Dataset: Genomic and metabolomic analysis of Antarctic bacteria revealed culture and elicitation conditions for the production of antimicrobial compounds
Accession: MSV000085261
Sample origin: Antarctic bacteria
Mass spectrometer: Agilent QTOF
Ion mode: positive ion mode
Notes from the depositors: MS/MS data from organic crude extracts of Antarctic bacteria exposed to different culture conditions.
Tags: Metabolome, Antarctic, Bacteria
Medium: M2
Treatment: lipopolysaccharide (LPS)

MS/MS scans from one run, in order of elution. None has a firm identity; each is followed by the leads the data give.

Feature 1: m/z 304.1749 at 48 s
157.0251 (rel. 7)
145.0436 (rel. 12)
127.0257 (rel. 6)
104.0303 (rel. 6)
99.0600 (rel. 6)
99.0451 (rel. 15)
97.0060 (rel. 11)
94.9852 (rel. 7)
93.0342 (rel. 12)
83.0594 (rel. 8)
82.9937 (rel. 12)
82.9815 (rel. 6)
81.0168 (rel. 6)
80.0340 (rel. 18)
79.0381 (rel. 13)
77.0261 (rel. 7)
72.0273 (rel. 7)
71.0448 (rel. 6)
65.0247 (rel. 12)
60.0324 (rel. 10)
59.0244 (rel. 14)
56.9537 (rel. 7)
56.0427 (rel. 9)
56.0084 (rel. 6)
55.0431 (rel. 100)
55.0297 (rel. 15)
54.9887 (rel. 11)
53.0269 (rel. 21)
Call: Low-mass fragments fit 99.0451 C5H7O2+, 79.0381 C2H7O3+, 55.0297 C2H3N2+. No formula scored well. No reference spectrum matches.

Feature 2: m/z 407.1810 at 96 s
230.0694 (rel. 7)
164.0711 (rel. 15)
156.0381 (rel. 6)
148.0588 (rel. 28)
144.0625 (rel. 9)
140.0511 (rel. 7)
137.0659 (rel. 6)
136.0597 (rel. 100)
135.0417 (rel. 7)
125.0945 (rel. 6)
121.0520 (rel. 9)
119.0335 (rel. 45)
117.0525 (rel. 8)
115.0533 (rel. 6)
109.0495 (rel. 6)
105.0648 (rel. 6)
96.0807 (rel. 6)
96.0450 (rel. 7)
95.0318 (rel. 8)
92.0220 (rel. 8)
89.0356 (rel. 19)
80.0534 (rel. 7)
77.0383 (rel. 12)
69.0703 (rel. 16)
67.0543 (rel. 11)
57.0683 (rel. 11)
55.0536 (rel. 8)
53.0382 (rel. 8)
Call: Low-mass fragments fit 96.0807 C6H10N+, 69.0703 C5H9+, 67.0543 C5H7+, 57.0683 C4H9+, 55.0536 C4H7+. No formula scored well. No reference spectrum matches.

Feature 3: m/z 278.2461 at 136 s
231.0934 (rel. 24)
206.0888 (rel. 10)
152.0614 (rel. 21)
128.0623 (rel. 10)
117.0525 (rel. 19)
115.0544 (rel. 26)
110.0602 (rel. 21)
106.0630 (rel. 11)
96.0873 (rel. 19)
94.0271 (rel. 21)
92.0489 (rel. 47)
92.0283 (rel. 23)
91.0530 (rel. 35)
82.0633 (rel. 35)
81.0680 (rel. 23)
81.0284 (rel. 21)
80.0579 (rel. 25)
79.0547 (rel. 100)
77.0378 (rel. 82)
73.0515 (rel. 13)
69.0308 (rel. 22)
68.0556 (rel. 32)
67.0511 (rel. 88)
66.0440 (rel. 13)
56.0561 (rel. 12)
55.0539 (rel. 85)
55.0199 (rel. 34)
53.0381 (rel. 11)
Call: Low-mass fragments fit 79.0547 C6H7+, 55.0539 C4H7+. No formula scored well. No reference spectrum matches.

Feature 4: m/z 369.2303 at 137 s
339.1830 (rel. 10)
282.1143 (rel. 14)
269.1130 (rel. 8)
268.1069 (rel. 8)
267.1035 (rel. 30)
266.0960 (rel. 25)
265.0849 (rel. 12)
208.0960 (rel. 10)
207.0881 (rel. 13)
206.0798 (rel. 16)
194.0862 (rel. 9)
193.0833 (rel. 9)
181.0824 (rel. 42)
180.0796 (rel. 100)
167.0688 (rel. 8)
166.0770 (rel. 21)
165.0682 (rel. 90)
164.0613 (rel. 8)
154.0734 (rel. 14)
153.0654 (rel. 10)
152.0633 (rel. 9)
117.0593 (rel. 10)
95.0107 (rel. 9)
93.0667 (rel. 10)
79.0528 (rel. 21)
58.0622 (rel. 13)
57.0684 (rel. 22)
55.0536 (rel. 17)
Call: Low-mass fragments fit 57.0684 C4H9+, 55.0536 C4H7+. No formula scored well. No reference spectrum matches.

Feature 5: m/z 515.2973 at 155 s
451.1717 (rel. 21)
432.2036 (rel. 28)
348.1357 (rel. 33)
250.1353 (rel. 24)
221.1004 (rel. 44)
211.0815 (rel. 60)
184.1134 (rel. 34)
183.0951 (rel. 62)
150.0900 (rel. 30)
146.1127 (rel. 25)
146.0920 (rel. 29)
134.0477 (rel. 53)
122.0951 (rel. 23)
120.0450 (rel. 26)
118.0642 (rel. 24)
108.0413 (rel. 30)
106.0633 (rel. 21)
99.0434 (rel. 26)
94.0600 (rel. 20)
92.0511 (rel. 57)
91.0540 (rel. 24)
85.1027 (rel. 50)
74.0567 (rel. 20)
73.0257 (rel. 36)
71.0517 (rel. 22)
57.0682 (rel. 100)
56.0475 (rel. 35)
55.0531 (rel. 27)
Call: Low-mass fragments fit 57.0682 C4H9+, 55.0531 C4H7+. No formula scored well. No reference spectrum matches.

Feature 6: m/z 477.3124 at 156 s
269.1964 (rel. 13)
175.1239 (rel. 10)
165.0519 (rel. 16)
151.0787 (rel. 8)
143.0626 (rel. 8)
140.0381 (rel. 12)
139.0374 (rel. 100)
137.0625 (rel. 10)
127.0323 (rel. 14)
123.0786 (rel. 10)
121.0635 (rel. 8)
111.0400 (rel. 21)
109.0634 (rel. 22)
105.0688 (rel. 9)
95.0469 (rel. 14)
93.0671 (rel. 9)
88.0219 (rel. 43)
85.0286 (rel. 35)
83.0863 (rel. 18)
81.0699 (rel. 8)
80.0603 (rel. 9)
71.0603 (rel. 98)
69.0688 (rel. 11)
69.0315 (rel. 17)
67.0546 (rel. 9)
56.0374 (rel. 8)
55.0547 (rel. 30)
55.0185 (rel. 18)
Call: Low-mass fragments fit 85.0286 C4H5O2+, 83.0863 C6H11+, 81.0699 C6H9+, 71.0603 C3H7N2+, 69.0688 C5H9+, 67.0546 C5H7+, 55.0547 C4H7+, 55.0185 C3H3O+. No formula scored well. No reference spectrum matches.

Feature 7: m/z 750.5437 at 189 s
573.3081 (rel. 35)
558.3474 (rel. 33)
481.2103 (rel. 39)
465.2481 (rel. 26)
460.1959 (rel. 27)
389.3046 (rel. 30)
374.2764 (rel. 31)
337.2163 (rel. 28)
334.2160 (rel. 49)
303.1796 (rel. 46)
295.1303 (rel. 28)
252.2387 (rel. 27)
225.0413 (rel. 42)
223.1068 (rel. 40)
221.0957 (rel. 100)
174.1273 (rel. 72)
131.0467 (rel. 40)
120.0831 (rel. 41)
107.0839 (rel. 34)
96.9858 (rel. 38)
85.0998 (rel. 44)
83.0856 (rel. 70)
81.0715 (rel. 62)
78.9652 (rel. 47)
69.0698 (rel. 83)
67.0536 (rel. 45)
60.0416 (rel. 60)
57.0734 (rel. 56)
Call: Low-mass fragments fit 85.0998 C6H13+, 83.0856 C6H11+, 69.0698 C5H9+. No formula scored well. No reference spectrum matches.
